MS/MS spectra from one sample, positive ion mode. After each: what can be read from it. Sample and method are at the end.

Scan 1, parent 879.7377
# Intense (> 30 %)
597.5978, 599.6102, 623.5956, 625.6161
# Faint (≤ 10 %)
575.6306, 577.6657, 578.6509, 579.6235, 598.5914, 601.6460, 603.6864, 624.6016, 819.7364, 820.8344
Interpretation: Likely formula C55H100O6 ([M+Na]+, ion C55H100NaO6+). A better scan would help confirm this. Elutes at 70.7 min.
Peak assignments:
625.6161: C40H81O4+
623.5956: C40H79O4+
599.6102: C40H80NaO+
597.5978: C42H77O+
577.6657: C41H85+

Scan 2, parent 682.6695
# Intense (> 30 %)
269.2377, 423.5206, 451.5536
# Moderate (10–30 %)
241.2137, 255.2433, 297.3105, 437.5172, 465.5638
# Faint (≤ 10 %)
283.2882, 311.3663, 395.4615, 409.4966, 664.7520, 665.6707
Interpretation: The ion is C43H88NO4+. A better scan would help confirm this. Elutes at 70.7 min.

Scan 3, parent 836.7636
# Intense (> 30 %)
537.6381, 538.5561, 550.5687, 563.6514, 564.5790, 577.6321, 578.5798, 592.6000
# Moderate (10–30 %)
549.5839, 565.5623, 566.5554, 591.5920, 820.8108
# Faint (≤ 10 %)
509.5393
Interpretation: Best ion formula, uncertain: C52H102NO6+. A better scan would help confirm this. Elutes at 70.8 min.

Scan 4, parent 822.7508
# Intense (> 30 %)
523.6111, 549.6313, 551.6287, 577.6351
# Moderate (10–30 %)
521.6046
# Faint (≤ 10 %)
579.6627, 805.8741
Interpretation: Best ion formula, uncertain: C51H100NO6+. A better scan would help confirm this. Elutes at 70.8 min.

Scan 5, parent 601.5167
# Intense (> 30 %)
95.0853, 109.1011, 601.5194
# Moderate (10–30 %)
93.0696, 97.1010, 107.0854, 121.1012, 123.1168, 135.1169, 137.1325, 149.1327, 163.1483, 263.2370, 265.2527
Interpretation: Best ion formula, uncertain: C39H69O4+. Elutes at 70.8 min.
Peak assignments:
601.5194: C39H69O4+ (precursor)
265.2527: C18H33O+
263.2370: C18H31O+
163.1483: C12H19+
149.1327: C11H17+
137.1325: C10H17+
135.1169: C10H15+
123.1168: C9H15+
121.1012: C9H13+
109.1011: C8H13+
107.0854: C8H11+
97.1010: C7H13+
95.0853: C7H11+
93.0696: C7H9+

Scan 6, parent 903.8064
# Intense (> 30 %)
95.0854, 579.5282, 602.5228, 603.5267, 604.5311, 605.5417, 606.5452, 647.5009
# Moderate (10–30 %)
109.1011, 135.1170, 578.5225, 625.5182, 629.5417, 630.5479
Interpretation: Best ion formula, uncertain: C56H107N2O6+. Another ion of the same compound would help confirm this. Elutes at 70.8 min.
Peak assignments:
630.5479: C40H72NO4+
625.5182: C36H69N2O6+
606.5452: C38H72NO4+
604.5311: C38H70NO4+
135.1170: C10H15+
109.1011: C8H13+
95.0854: C7H11+

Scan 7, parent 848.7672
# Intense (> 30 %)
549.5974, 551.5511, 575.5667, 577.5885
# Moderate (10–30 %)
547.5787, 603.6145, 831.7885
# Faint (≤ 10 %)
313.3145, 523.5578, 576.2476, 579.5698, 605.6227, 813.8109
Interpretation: Best ion formula, uncertain: C53H102NO6+. Elutes at 70.9 min.

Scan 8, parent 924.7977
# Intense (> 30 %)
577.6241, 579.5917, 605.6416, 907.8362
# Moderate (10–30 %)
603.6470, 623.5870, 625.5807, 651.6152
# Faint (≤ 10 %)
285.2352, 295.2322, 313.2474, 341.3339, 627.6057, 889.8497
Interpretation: Best ion formula, uncertain: C59H106NO6+. Elutes at 70.9 min.

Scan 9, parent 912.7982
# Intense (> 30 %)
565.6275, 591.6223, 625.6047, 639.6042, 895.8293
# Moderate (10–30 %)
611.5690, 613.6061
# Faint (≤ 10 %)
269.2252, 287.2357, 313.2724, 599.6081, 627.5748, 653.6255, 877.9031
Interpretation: The ion is C58H106NO6+. A better scan would help confirm this. Some main peaks are unassigned, so the spectrum may be mixed. Elutes at 70.9 min.

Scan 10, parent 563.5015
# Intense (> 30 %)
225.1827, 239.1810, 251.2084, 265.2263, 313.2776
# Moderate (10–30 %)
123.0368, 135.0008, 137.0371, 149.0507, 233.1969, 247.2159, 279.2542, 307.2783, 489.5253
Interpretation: The ion is C36H67O4+. A better scan would help confirm this. Elutes at 71.0 min.

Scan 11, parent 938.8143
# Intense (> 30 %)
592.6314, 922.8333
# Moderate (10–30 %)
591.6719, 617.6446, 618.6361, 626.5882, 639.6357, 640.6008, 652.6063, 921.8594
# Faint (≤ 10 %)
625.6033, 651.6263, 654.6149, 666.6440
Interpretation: Best ion formula, uncertain: C60H108NO6+. Elutes at 71.0 min.

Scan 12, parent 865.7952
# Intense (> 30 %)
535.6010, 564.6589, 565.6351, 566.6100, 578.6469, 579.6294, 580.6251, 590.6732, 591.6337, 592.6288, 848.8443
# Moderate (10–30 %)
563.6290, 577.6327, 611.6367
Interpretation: Best ion formula, uncertain: C53H105N2O6+. Another ion of the same compound would help confirm this. Elutes at 71.0 min.

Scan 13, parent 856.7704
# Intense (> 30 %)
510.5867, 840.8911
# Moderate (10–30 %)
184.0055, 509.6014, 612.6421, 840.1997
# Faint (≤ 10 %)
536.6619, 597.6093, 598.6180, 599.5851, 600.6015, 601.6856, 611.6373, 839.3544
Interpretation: Best ion formula, uncertain: C55H102NO5+. A better scan would help confirm this. Some main peaks are unassigned, so the spectrum may be mixed. Elutes at 71.0 min.

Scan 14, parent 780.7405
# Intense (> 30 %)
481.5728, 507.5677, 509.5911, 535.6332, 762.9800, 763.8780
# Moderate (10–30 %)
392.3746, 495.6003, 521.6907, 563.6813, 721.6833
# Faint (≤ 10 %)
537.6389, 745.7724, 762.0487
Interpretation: Best ion formula, uncertain: C49H98NO5+. Elutes at 71.1 min.

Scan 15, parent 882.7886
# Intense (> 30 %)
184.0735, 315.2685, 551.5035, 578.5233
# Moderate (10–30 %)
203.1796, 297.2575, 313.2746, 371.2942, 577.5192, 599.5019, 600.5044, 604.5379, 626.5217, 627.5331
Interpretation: No confident formula. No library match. Elutes at 71.1 min.

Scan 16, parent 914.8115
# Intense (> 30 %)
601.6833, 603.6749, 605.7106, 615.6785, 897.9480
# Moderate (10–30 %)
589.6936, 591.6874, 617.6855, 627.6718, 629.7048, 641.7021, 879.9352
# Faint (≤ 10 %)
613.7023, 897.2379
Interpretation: Best ion formula, uncertain: C58H108NO6+. Elutes at 71.1 min.

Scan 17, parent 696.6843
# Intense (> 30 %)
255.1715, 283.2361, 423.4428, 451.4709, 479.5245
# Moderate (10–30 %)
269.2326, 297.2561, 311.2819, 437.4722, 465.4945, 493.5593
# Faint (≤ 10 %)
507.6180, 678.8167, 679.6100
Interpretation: Best ion formula, uncertain: C44H90NO4+. Elutes at 71.2 min.

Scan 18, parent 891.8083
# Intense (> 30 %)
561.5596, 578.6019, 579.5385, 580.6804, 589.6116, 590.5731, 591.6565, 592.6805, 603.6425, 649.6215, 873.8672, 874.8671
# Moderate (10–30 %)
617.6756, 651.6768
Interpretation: Best ion formula, uncertain: C55H107N2O6+. Another ion of the same compound would help confirm this. Elutes at 71.2 min.

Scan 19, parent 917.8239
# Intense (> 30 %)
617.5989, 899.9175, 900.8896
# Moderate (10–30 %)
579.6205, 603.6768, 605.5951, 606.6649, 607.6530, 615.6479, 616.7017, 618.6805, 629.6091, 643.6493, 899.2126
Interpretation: Best ion formula, uncertain: C57H109N2O6+. A better scan would help confirm this. Elutes at 71.2 min.

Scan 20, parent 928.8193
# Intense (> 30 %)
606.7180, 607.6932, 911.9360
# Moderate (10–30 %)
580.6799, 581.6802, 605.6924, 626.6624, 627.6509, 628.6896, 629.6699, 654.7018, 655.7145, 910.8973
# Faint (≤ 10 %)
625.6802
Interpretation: The ion is C59H108NO6+. The selected precursor is its M+2 isotope peak. Elutes at 71.3 min.

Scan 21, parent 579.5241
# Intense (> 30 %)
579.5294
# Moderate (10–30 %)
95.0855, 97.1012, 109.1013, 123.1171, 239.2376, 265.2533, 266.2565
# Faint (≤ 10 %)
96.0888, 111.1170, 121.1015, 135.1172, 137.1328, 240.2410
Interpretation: By mass alone: 137.1328 C10H17+, 135.1172 C10H15+, 123.1171 C9H15+, 121.1015 C9H13+, 111.1170 C8H15+, 109.1013 C8H13+, 97.1012 C7H13+, 95.0855 C7H11+. No confident formula. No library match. Elutes at 71.3 min.

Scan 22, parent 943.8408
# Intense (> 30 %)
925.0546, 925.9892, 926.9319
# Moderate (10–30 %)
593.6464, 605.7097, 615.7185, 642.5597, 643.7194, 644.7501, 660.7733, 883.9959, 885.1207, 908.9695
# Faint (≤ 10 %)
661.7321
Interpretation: Best ion formula, uncertain: C59H111N2O6+. Another ion of the same compound would help confirm this. Elutes at 71.3 min.

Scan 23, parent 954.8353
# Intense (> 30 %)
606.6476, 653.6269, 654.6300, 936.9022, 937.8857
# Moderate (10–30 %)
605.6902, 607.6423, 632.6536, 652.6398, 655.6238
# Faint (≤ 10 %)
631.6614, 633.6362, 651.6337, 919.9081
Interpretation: Best ion formula, uncertain: C61H110NO6+. The selected precursor is its M+2 isotope peak. Elutes at 71.4 min.

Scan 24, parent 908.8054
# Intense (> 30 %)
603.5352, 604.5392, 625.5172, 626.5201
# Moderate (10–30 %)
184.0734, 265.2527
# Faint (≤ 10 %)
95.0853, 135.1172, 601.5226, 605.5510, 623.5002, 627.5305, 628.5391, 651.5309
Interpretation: By mass alone: 135.1172 C10H15+, 95.0853 C7H11+. No confident formula. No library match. Elutes at 71.4 min.

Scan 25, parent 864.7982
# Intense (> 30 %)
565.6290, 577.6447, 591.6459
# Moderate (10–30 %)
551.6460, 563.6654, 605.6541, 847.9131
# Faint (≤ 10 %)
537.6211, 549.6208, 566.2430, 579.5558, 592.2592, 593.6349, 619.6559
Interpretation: Best ion formula, uncertain: C54H106NO6+. Elutes at 71.5 min.
Peak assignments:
591.6459: C41H83O+
565.6290: C39H81O+

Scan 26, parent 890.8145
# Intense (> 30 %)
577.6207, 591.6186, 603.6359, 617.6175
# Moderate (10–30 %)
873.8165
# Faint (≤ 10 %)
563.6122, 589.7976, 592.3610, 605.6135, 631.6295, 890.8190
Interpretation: The ion is C56H108NO6+. A better scan would help confirm this. Elutes at 71.5 min.

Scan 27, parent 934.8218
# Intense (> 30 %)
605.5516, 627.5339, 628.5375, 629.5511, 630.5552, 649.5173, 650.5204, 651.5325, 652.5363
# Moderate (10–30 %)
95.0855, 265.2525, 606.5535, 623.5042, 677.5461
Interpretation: Best ion formula, uncertain: C61H108NO5+. Elutes at 71.6 min.
Peak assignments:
651.5325: C43H71O4+
649.5173: C43H69O4+
629.5511: C41H73O4+
627.5339: C41H71O4+
623.5042: C41H67O4+
605.5516: C39H73O4+
265.2525: C18H33O+
95.0855: C7H11+

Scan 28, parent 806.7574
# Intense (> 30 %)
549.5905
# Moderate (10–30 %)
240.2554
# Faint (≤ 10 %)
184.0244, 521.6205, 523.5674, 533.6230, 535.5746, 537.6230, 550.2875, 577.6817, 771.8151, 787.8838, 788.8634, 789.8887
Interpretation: Best ion formula, uncertain: C51H100NO5+. Some main peaks are unassigned, so the spectrum may be mixed. Elutes at 71.6 min.

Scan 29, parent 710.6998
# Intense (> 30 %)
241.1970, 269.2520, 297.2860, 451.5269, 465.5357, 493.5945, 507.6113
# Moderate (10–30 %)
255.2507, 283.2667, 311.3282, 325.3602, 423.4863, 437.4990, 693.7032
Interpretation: Best ion formula, uncertain: C45H92NO4+. A better scan would help confirm this. Elutes at 71.6 min.

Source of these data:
Species: Homo sapiens
MS platform: LTQ Orbitrap Velos
Study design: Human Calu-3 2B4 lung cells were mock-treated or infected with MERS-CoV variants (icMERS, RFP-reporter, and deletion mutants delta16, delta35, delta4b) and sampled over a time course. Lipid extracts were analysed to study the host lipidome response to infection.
Time: 12 hours
Treatment: icMERS-CoV infection
Material: Calu-3 2B4 cells
Method: lipidomics, positive mode
Dataset: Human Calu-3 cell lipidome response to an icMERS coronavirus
